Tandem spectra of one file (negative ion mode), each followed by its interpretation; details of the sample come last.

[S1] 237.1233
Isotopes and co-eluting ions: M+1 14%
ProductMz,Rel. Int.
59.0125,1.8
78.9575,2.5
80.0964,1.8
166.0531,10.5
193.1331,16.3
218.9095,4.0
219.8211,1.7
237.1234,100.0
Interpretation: Ion formula probably C12H17N2O3-. A better scan would help confirm this. It comes off at 1363 s. Collision energy 35.

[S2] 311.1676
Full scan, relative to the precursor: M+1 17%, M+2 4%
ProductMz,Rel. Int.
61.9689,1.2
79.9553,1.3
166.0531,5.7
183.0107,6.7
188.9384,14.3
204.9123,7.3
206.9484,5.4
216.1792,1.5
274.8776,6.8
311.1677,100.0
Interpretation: Likely formula C17H28O3S ([M-H]-, ion C17H27O3S-). It comes off at 1364 s. Collision energy 35.

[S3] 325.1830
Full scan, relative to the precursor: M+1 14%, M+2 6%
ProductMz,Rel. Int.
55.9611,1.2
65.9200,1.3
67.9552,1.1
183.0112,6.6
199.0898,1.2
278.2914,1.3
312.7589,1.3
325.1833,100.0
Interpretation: Ion formula probably C18H29O3S-. It comes off at 1367 s. Collision energy 35.

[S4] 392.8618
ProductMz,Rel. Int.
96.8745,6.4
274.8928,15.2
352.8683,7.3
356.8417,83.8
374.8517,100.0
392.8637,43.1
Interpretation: Precursor loses H2O to 374.8517, 2 H2O to 356.8417. It comes off at 1367 s. Collision energy 35.

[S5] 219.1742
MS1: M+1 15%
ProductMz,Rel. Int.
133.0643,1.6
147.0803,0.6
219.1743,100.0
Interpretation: Ion formula probably C15H23O-. It comes off at 1370 s. Collision energy 35.

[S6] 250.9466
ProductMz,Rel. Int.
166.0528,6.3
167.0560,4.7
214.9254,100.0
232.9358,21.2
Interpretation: Likely inorganic or metal-containing ion. It comes off at 1370 s. Collision energy 35.

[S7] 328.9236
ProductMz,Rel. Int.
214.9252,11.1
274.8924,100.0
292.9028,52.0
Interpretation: Likely inorganic or metal-containing ion. It comes off at 1374 s. Collision energy 35.

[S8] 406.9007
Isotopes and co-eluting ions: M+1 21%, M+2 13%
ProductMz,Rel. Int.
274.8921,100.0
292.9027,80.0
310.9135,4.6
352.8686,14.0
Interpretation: Likely inorganic or metal-containing ion. It comes off at 1380 s. Collision energy 35.

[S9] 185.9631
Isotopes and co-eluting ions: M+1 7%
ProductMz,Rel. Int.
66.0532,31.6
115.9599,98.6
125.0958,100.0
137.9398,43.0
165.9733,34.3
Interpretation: Likely inorganic or metal-containing ion. A better scan would help confirm this. It comes off at 1380 s. Collision energy 35.

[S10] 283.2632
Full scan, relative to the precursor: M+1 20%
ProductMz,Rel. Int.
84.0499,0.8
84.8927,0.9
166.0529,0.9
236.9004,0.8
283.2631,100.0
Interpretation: Composition C18H35O2-; not identified further. It comes off at 1383 s. Collision energy 35.

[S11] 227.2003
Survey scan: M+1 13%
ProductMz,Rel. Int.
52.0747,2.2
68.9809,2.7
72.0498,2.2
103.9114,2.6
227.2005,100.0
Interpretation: Ion formula probably C14H27O2-. It comes off at 1384 s. Collision energy 35.

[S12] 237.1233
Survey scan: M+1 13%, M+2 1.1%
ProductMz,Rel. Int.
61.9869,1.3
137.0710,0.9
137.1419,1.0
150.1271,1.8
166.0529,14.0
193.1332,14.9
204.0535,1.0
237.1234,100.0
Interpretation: Ion formula probably C12H17N2O3-. It comes off at 1387 s. Collision energy 35.

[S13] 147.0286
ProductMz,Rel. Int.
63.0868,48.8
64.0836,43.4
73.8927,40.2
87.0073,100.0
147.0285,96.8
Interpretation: Ion formula probably C5H7O5-. A better scan would help confirm this. The spectrum may be mixed. It comes off at 1390 s. Collision energy 35.

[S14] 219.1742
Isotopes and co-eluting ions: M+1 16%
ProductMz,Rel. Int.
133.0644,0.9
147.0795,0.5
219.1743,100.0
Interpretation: Ion formula probably C15H23O-. It comes off at 1394 s. Collision energy 35.

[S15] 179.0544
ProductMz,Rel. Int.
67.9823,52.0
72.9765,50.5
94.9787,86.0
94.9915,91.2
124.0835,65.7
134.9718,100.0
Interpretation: Ion formula probably C6H11O6-. A better scan would help confirm this. Some main peaks are unassigned, so the spectrum may be mixed. The spectrum may be mixed. It comes off at 1394 s. Collision energy 35.

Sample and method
Source: Mus musculus
MS platform: Thermo Q Exactive Orbitrap
Sample metadata: health: normal pregnancy (euglycemic); time: embryonic day 15; material: maternal serum; treatment: 13C-glucose infusion of dam for 3 hours; genotype: wild type dam; chromatography: HILIC; SeQuant ZIC-HILIC (150 x 2.1mm,5um)
Dataset: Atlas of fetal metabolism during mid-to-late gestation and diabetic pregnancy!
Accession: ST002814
